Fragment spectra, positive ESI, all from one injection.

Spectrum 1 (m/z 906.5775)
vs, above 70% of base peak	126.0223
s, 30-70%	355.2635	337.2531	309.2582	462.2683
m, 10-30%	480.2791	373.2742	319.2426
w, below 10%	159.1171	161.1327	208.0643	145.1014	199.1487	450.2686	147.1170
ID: Likely formula C50H83NO11S ([M+H]+, ion C50H84NO11S+). Likely class: Steroids and steroid derivatives. Estimated probability 0.90. It comes off at 15.4 min.
Annotated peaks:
126.0223 C2H8NO3S+
145.1014 C11H13+
159.1171 C12H15+
161.1327 C12H17+
208.0643 C7H14NO4S+
309.2582 C23H33+
319.2426 C24H31+
337.2531 C24H33O+
355.2635 C24H35O2+
373.2742 C24H37O3+
462.2683 C26H40NO4S+
480.2791 C26H42NO5S+

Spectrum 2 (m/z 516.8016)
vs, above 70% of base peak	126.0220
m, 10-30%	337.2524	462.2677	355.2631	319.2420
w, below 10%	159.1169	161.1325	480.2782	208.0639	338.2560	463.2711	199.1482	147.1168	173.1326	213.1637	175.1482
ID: Small ions: 161.1325 C12H17+, 159.1169 C12H15+. No confident formula. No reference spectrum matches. It comes off at 15.4 min.

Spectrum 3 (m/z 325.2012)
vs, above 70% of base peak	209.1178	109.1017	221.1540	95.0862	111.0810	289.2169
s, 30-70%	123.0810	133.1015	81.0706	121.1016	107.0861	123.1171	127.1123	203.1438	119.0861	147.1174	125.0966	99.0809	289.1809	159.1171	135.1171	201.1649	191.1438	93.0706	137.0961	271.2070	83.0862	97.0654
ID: Likely formula C18H28O5 ([M+H]+, ion C18H29O5+). Estimated probability 0.86. It comes off at 15.4 min.
Annotated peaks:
81.0706 C6H9+
83.0862 C6H11+
93.0706 C7H9+
95.0862 C7H11+
97.0654 C6H9O+
99.0809 C6H11O+
107.0861 C8H11+
109.1017 C8H13+
111.0810 C7H11O+
119.0861 C9H11+
121.1016 C9H13+
123.0810 C8H11O+
123.1171 C9H15+
125.0966 C8H13O+
127.1123 C8H15O+
133.1015 C10H13+
135.1171 C10H15+
137.0961 C9H13O+
147.1174 C11H15+
159.1171 C12H15+
191.1438 C13H19O+
201.1649 C15H21+
203.1438 C14H19O+
209.1178 C12H17O3+
221.1540 C14H21O2+
289.1809 C18H25O3+

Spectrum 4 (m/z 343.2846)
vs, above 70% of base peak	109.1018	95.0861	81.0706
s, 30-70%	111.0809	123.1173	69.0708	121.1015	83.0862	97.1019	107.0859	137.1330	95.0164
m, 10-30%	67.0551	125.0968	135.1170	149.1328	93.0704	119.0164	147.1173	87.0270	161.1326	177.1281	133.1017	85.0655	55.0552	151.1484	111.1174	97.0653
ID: Likely formula C20H38O4 ([M+H]+, ion C20H39O4+). Estimated probability 0.74. It comes off at 15.4 min.
Annotated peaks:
55.0552 C4H7+
67.0551 C5H7+
69.0708 C5H9+
81.0706 C6H9+
83.0862 C6H11+
85.0655 C5H9O+
93.0704 C7H9+
95.0861 C7H11+
97.0653 C6H9O+
97.1019 C7H13+
107.0859 C8H11+
109.1018 C8H13+
111.0809 C7H11O+
111.1174 C8H15+
121.1015 C9H13+
123.1173 C9H15+
125.0968 C8H13O+
133.1017 C10H13+
135.1170 C10H15+
137.1330 C10H17+
147.1173 C11H15+
149.1328 C11H17+
151.1484 C11H19+
161.1326 C12H17+
177.1281 C12H17O+

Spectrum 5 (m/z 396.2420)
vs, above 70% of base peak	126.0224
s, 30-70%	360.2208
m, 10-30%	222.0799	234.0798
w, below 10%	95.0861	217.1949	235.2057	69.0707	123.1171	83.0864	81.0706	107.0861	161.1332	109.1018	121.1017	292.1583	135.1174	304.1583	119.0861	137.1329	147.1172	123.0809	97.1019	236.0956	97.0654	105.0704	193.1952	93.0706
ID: Likely formula C18H37NO6S ([M+H]+, ion C18H38NO6S+). Likely class: Fatty Acyls. Estimated probability 0.82. It comes off at 15.5 min.
Annotated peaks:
69.0707 C5H9+
81.0706 C6H9+
83.0864 C6H11+
95.0861 C7H11+
107.0861 C8H11+
109.1018 C8H13+
119.0861 C9H11+
121.1017 C9H13+
123.1171 C9H15+
126.0224 C2H8NO3S+
135.1174 C10H15+
137.1329 C10H17+
147.1172 C11H15+
161.1332 C12H17+
222.0799 C8H16NO4S+
235.2057 C16H27O+
292.1583 C13H26NO4S+
360.2208 C18H34NO4S+
Chance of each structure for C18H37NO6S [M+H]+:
O=C(CCCCCCCCC(O)CCCCCCO)NCCS(=O)(=O)O (in silico), p=0.13
CCCCCCCCCC(O)(CO)CCC(C)C(=O)NCCS(=O)(=O)O (in silico), p=0.03
none of these, p=0.84

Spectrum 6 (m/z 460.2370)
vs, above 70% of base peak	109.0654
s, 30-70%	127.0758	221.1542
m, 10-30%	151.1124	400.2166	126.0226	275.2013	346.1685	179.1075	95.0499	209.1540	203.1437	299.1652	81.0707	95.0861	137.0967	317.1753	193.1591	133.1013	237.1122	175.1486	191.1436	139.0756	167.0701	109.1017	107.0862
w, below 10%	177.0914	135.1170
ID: Neutral losses: C2H4O2 to 400.2166. Small ions: 151.1124 C10H15O+, 137.0967 C9H13O+, 135.1170 C10H15+, 133.1013 C10H13+, 127.0758 C7H11O2+, 109.1017 C8H13+, 109.0654 C7H9O+, 107.0862 C8H11+, 95.0861 C7H11+, 95.0499 C6H7O+, 81.0707 C6H9+. Candidate ion formulas, none certain: C22H38NO7S+ (100% of fragment height). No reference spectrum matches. It comes off at 15.5 min.

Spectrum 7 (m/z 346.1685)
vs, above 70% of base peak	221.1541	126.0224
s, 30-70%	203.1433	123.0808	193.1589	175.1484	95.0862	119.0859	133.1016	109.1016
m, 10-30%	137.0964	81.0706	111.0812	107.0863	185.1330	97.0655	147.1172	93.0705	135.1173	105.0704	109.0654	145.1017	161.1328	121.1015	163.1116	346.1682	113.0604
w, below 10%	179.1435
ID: Likely formula C16H27NO5S ([M+H]+, ion C16H28NO5S+). Estimated probability 0.71. It comes off at 15.5 min.
Annotated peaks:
81.0706 C6H9+
93.0705 C7H9+
95.0862 C7H11+
97.0655 C6H9O+
105.0704 C8H9+
107.0863 C8H11+
109.0654 C7H9O+
109.1016 C8H13+
111.0812 C7H11O+
113.0604 C6H9O2+
119.0859 C9H11+
121.1015 C9H13+
123.0808 C8H11O+
126.0224 C2H8NO3S+
133.1016 C10H13+
135.1173 C10H15+
137.0964 C9H13O+
145.1017 C11H13+
147.1172 C11H15+
161.1328 C12H17+
163.1116 C11H15O+
175.1484 C13H19+
179.1435 C12H19O+
185.1330 C14H17+
193.1589 C13H21O+
203.1433 C14H19O+
221.1541 C14H21O2+
346.1682 C16H28NO5S+ (precursor)

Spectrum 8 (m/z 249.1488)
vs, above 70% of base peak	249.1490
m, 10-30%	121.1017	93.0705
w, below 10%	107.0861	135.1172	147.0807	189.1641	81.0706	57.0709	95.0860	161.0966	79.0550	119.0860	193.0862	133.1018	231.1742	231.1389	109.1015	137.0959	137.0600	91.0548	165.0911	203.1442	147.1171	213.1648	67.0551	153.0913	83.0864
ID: Ion formula C15H21O3+; adduct and structure open. This scan alone may not settle the call. Estimated probability 0.97. It comes off at 15.6 min.
Annotated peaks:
57.0709 C4H9+
67.0551 C5H7+
79.0550 C6H7+
81.0706 C6H9+
83.0864 C6H11+
91.0548 C7H7+
93.0705 C7H9+
95.0860 C7H11+
107.0861 C8H11+
109.1015 C8H13+
119.0860 C9H11+
121.1017 C9H13+
133.1018 C10H13+
135.1172 C10H15+
137.0600 C8H9O2+
137.0959 C9H13O+
147.0807 C10H11O+
147.1171 C11H15+
153.0913 C9H13O2+
161.0966 C11H13O+
165.0911 C10H13O2+
193.0862 C11H13O3+
203.1442 C14H19O+
231.1389 C15H19O2+
249.1490 C15H21O3+ (precursor)

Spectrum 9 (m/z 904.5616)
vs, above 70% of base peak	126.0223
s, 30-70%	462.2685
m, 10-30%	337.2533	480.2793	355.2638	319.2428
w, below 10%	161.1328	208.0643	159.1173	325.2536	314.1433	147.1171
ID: Small ions: 161.1328 C12H17+, 159.1173 C12H15+. No confident formula. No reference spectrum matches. It comes off at 15.6 min.

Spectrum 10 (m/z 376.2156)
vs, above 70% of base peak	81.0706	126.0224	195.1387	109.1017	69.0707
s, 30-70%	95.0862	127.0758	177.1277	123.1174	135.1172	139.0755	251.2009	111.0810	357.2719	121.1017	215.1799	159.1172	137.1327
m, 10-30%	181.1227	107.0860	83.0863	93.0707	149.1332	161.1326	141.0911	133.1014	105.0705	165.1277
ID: Candidate ion formulas, none certain: C18H34NO5S+ (96% of fragment height). If right, neutral C18H33NO5S, [M+H]+. If C18H34NO5S+: main product ions: 251.2009 C16H27O2+, 215.1799 C16H23+, 195.1387 C12H19O2+, 181.1227 C11H17O2+, 177.1277 C12H17O+, 165.1277 C11H17O+, 161.1326 C12H17+, 159.1172 C12H15+, 149.1332 C11H17+, 141.0911 C8H13O2+, 139.0755 C8H11O2+, 137.1327 C10H17+, 135.1172 C10H15+, 133.1014 C10H13+, 127.0758 C7H11O2+, 126.0224 C2H8NO3S+, 123.1174 C9H15+, 121.1017 C9H13+, 111.0810 C7H11O+, 109.1017 C8H13+, 107.0860 C8H11+, 105.0705 C8H9+, 95.0862 C7H11+, 93.0707 C7H9+, 83.0863 C6H11+, 81.0706 C6H9+, 69.0707 C5H9+. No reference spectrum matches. It comes off at 15.6 min.

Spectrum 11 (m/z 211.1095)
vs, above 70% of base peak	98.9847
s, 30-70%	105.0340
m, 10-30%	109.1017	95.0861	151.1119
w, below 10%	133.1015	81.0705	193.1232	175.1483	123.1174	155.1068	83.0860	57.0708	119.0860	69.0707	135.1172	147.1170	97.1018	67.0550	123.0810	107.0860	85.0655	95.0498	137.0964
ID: [M+H]+ of C8H19O4P; a weak lead is Di-n-butyl phosphate, CCCCOP(=O)(O)OCCCC or something close to it. Likely class: Organic phosphoric acids and derivatives. Estimated probability 0.51. It comes off at 15.6 min.
Annotated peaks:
57.0708 C4H9+
69.0707 C5H9+
81.0705 C6H9+
83.0860 C6H11+
95.0861 C7H11+
98.9847 H4O4P+
109.1017 C8H13+
Chance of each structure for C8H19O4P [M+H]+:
Di-n-butyl phosphate, CCCCOP(=O)(O)OCCCC, p=0.37
none of these, p=0.63

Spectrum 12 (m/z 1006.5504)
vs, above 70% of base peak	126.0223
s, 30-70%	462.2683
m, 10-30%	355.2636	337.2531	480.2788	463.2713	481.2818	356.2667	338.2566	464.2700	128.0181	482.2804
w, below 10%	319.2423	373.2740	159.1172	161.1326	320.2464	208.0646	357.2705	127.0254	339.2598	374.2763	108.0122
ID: Small ions: 161.1326 C12H17+, 159.1172 C12H15+. No confident formula. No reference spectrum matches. It comes off at 15.9 min.

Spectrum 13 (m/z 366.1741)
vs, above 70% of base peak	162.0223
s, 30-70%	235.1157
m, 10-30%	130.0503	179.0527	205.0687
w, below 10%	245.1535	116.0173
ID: Candidate ion formulas, none certain: C19H28NO4S+ (90% of fragment height). If right, neutral C19H27NO4S, [M+H]+. If C19H28NO4S+: fragments: 235.1157 C14H19OS+, 205.0687 C12H13OS+, 179.0527 C10H11OS+, 162.0223 C5H8NO3S+, 130.0503 C5H8NO3+. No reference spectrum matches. It comes off at 15.9 min.

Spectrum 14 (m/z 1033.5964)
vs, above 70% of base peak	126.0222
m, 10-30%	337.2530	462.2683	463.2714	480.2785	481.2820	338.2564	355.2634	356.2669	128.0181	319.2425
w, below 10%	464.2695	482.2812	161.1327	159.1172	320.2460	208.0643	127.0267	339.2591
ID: Small ions: 161.1327 C12H17+, 159.1172 C12H15+. No confident formula. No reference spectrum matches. It comes off at 16.0 min.

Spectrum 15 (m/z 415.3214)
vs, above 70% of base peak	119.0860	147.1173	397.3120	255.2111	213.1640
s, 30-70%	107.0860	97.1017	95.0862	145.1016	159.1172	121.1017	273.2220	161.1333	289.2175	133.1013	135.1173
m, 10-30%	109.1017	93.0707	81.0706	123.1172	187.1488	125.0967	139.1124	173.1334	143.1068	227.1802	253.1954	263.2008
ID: [M+H-2H2O]+ of C27H46O5; probably trihydroxycholestanoic acid, CC(CCCC(C)C1CCC2C3C(O)CC4CC(O)CCC4(C)C3CC(O)C12C)C(=O)O or a near isomer. Likely class: Steroids and steroid derivatives. Estimated probability 0.80. It comes off at 16.2 min.
Annotated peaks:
81.0706 C6H9+
93.0707 C7H9+
95.0862 C7H11+
97.1017 C7H13+
107.0860 C8H11+
109.1017 C8H13+
119.0860 C9H11+
121.1017 C9H13+
123.1172 C9H15+
125.0967 C8H13O+
133.1013 C10H13+
135.1173 C10H15+
139.1124 C9H15O+
143.1068 C8H15O2+
145.1016 C11H13+
147.1173 C11H15+
159.1172 C12H15+
161.1333 C12H17+
173.1334 C13H17+
187.1488 C14H19+
213.1640 C16H21+
227.1802 C17H23+
253.1954 C19H25+
255.2111 C19H27+
263.2008 C17H27O2+
273.2220 C19H29O+
289.2175 C19H29O2+
397.3120 C27H41O2+
Chance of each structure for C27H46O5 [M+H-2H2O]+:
trihydroxycholestanoic acid, CC(CCCC(C)C1CCC2C3C(O)CC4CC(O)CCC4(C)C3CC(O)C12C)C(=O)O, p=0.12
CC(CCCC(C)C1CC(O)C2C3C(O)CC4CC(O)CCC4(C)C3CCC12C)C(=O)O, p=0.06
CCC1C(O)C2C(CC(O)C3(C)C(C(C)CC(C)C(=O)O)CCC23)C2(C)CCC(O)CC12, p=0.04
none of these, p=0.78

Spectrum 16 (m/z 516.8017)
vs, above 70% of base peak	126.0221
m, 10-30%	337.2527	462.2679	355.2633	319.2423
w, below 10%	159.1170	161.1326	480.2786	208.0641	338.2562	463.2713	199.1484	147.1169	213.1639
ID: Small ions: 161.1326 C12H17+, 159.1170 C12H15+. No confident formula. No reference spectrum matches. It comes off at 16.2 min.

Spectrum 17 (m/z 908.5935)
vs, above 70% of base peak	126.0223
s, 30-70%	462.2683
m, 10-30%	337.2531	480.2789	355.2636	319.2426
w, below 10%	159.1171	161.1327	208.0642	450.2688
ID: Small ions: 161.1327 C12H17+, 159.1171 C12H15+. No confident formula. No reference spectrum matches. It comes off at 16.2 min.

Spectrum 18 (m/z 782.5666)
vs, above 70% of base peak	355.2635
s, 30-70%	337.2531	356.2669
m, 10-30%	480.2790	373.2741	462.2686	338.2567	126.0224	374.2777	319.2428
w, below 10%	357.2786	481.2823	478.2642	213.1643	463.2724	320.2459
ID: Ion formula C48H77O8+; adduct and structure open. What was isolated is the M+1 isotope of that ion. Estimated probability 0.98. It comes off at 16.3 min.

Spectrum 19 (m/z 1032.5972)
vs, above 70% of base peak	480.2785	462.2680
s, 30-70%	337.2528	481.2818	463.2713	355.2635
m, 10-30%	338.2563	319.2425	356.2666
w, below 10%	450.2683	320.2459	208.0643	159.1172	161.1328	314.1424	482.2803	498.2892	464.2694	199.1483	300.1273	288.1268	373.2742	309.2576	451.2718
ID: Ion formula C52H91N2O14S2+; adduct and structure open. What was isolated is the M+1 isotope of that ion. Estimated probability 0.98. It comes off at 16.4 min.

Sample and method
Organism or sample type: Mus musculus
Acquired on: Q-Exactive
Study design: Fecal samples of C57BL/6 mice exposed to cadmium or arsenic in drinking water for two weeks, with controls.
Method: nanoLC Q-Exactive positive DDA
Medium: drinking water
Strain: C57BL/6
Material: feces
Time: 2 weeks exposure
Title: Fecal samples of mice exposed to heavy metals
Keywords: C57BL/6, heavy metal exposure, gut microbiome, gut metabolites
